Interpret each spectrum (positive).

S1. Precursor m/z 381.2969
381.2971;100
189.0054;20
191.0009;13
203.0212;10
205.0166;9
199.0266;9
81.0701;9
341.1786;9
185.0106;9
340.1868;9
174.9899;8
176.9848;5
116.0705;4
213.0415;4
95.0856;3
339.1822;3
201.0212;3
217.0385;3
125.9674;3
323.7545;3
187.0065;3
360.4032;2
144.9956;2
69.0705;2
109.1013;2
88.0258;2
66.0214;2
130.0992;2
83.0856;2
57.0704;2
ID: Low-mass fragments fit 116.0705 C5H10NO2+, 109.1013 C8H13+, 95.0856 C7H11+, 83.0856 C6H11+, 81.0701 C6H9+, 69.0705 C5H9+, 57.0704 C4H9+. RT = 8.5 min

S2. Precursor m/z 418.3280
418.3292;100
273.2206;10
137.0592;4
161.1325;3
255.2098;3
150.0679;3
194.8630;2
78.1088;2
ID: Composition C24H45NNaO3+; not identified further. This ion alone may not settle the call. RT = 8.3 min

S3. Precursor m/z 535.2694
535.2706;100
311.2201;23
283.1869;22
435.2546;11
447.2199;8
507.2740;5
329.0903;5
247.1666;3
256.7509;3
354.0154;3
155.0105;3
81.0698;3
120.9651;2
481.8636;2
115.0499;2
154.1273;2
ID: Mass differences fit CO to 507.2740. Low-mass fragments fit 115.0499 C4H7N2O2+, 81.0698 C6H9+. RT = 8.3 min

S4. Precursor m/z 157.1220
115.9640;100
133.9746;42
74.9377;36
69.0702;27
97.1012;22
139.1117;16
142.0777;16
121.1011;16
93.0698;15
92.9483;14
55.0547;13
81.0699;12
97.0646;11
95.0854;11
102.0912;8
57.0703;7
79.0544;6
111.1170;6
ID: Mass differences fit H2O to 139.1117, 2 H2O to 121.1011, C2H4O2 to 97.1012. Low-mass fragments fit 139.1117 C9H15O+, 111.1170 C8H15+, 102.0912 C5H12NO+, 97.1012 C7H13+, 97.0646 C6H9O+, 95.0854 C7H11+, 81.0699 C6H9+, 69.0702 C5H9+, 57.0703 C4H9+, 55.0547 C4H7+. RT = 8.4 min

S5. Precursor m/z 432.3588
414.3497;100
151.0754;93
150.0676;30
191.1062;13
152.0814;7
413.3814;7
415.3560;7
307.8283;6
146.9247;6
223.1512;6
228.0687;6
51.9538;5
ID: Mass differences fit H2O to 414.3497. Formula candidates: C24H51NO3P+ (score 0.19, explains 64%). RT = 8.5 min

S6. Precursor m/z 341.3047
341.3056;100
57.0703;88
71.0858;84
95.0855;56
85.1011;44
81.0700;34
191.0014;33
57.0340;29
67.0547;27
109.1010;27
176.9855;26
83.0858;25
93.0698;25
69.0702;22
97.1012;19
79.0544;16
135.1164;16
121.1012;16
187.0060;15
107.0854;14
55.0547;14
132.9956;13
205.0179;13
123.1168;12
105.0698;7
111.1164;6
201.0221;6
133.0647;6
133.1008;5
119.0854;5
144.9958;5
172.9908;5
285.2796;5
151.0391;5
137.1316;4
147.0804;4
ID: Likely the lipid MG 18:0 (C21H42O4, [M+H-H2O]+). (p = 0.88). RT = 8.4 min.
Assigned peaks: 55.0547 = C4H7+; 57.0340 = C3H5O+; 57.0703 = C4H9+; 67.0547 = C5H7+; 69.0702 = C5H9+; 71.0858 = C5H11+; 79.0544 = C6H7+; 81.0700 = C6H9+; 83.0858 = C6H11+; 85.1011 = C6H13+; 93.0698 = C7H9+; 95.0855 = C7H11+; 97.1012 = C7H13+; 105.0698 = C8H9+; 107.0854 = C8H11+; 109.1010 = C8H13+; 111.1164 = C8H15+; 119.0854 = C9H11+; 121.1012 = C9H13+; 123.1168 = C9H15+; 133.1008 = C10H13+; 135.1164 = C10H15+; 137.1316 = C10H17+; 285.2796 = C18H37O2+ loss of C3H4O; 341.3056 = C21H41O3+ precursor

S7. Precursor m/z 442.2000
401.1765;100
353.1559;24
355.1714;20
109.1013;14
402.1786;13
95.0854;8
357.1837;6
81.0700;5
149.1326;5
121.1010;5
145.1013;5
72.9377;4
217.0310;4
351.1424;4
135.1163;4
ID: Low-mass fragments fit 149.1326 C11H17+, 109.1013 C8H13+, 95.0854 C7H11+, 81.0700 C6H9+. RT = 8.6 min

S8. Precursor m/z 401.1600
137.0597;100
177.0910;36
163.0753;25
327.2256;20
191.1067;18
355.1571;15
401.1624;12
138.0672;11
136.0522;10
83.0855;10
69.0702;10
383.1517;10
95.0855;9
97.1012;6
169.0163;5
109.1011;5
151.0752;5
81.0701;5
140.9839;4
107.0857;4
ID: Formula candidates: C23H21N4O3+ (score 0.65, explains 82%). If C23H21N4O3+: fragments: 383.1517 C23H19N4O2+, 191.1067 C12H15O2+, 177.0910 C11H13O2+, 163.0753 C10H11O2+, 151.0752 C9H11O2+, 137.0597 C8H9O2+, 109.1011 C8H13+, 107.0857 C8H11+, 97.1012 C7H13+, 95.0855 C7H11+, 83.0855 C6H11+, 81.0701 C6H9+, 69.0702 C5H9+. RT = 8.2 min

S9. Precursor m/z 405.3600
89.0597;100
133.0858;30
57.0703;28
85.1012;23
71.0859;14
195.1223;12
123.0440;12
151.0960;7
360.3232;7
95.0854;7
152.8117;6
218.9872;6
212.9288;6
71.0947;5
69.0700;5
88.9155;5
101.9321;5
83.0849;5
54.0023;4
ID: Low-mass fragments fit 133.0858 C6H13O3+, 123.0440 C7H7O2+, 95.0854 C7H11+, 89.0597 C4H9O2+, 85.1012 C6H13+, 71.0859 C5H11+, 69.0700 C5H9+, 57.0703 C4H9+. Often a marker: 133.0858 (polyethylene glycol unit), 89.0597 (polyethylene glycol unit); isomers are possible. RT = 8.3 min

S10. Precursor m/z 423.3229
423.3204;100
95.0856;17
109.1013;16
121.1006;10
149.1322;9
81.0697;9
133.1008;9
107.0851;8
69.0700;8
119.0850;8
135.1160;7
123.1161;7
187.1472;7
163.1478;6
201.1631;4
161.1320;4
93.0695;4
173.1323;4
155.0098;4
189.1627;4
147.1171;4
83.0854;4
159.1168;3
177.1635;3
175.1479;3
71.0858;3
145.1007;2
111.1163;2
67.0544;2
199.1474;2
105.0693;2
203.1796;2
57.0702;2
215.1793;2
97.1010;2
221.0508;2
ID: Low-mass fragments fit 173.1323 C13H17+, 163.1478 C12H19+, 161.1320 C12H17+, 159.1168 C12H15+, 149.1322 C11H17+, 147.1171 C11H15+, 145.1007 C11H13+, 133.1008 C10H13+, 121.1006 C9H13+, 119.0850 C9H11+, 111.1163 C8H15+, 109.1013 C8H13+, 107.0851 C8H11+, 105.0693 C8H9+, 97.1010 C7H13+, 95.0856 C7H11+, 93.0695 C7H9+, 83.0854 C6H11+, 81.0697 C6H9+, 71.0858 C5H11+, 69.0700 C5H9+, 67.0544 C5H7+, 57.0702 C4H9+. Formula candidates: C22H48O5P+ (score 0.17, explains 81%). RT = 8.4 min

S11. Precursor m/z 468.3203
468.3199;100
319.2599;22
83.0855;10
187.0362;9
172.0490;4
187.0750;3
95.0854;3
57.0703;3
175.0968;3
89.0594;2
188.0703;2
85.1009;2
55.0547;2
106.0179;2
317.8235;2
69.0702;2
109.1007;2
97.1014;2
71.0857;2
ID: Low-mass fragments fit 109.1007 C8H13+, 97.1014 C7H13+, 95.0854 C7H11+, 89.0594 C4H9O2+, 85.1009 C6H13+, 83.0855 C6H11+, 71.0857 C5H11+, 69.0702 C5H9+, 57.0703 C4H9+, 55.0547 C4H7+. RT = 8.3 min

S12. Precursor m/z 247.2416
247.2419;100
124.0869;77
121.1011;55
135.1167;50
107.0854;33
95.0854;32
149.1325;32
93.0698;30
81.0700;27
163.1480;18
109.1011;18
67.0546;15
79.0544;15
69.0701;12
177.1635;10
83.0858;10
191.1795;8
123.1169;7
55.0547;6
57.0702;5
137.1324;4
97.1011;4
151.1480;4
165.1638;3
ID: Composition C18H31+; not identified further. (p = 1.00). RT = 8.3 min.
Assigned peaks: 55.0547 = C4H7+; 57.0702 = C4H9+; 67.0546 = C5H7+; 69.0701 = C5H9+; 79.0544 = C6H7+; 81.0700 = C6H9+; 83.0858 = C6H11+; 93.0698 = C7H9+; 95.0854 = C7H11+; 97.1011 = C7H13+; 107.0854 = C8H11+; 109.1011 = C8H13+; 121.1011 = C9H13+; 123.1169 = C9H15+; 135.1167 = C10H15+; 137.1324 = C10H17+; 149.1325 = C11H17+ loss of C7H14; 151.1480 = C11H19+ loss of C7H12; 163.1480 = C12H19+ loss of C6H12; 165.1638 = C12H21+ loss of C6H10; 177.1635 = C13H21+ loss of C5H10; 191.1795 = C14H23+ loss of C4H8; 247.2419 = C18H31+ precursor

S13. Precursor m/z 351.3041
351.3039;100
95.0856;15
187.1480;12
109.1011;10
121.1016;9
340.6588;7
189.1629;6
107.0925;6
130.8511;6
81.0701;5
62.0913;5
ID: Best ion formula, uncertain: C26H39+. (p = 0.65). RT = 8.7 min.
Assigned peaks: 81.0701 = C6H9+; 95.0856 = C7H11+; 109.1011 = C8H13+; 121.1016 = C9H13+; 187.1480 = C14H19+; 189.1629 = C14H21+; 351.3039 = C26H39+ precursor

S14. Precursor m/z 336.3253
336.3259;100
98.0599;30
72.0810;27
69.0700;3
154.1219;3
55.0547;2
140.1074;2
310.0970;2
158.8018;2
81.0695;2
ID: C22H42NO+; most likely C22H41NO as [M+H]+. No structure assigned. Likely class: Pyrrolidines. (p = 0.96). RT = 8.8 min.
Assigned peaks: 55.0547 = C4H7+; 69.0700 = C5H9+; 72.0810 = C4H10N+; 81.0695 = C6H9+; 98.0599 = C5H8NO+; 140.1074 = C8H14NO+; 154.1219 = C9H16NO+; 336.3259 = C22H42NO+ precursor

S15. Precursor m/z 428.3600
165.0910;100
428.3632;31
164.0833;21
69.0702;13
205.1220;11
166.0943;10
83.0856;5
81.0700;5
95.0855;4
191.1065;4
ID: Low-mass fragments fit 83.0856 C6H11+, 69.0702 C5H9+. RT = 8.8 min

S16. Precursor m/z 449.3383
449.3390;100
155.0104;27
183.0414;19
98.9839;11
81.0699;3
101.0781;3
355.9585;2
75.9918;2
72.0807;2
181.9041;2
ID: Low-mass fragments fit 81.0699 C6H9+, 72.0807 C4H10N+. Formula candidates: C24H50O5P+ (score 0.24, explains 65%). RT = 8.5 min

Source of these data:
Species: Homo sapiens
Instrument: Q Exactive
Time: visit 2
Treatment: sleep restriction/sleep loss
Extract: ethanol-water (9:1)
Material: stool
Method: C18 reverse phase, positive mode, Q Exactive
Project: ONR Primary - Stool
Tags: metabolomics, GNPS, Humans, Sleep
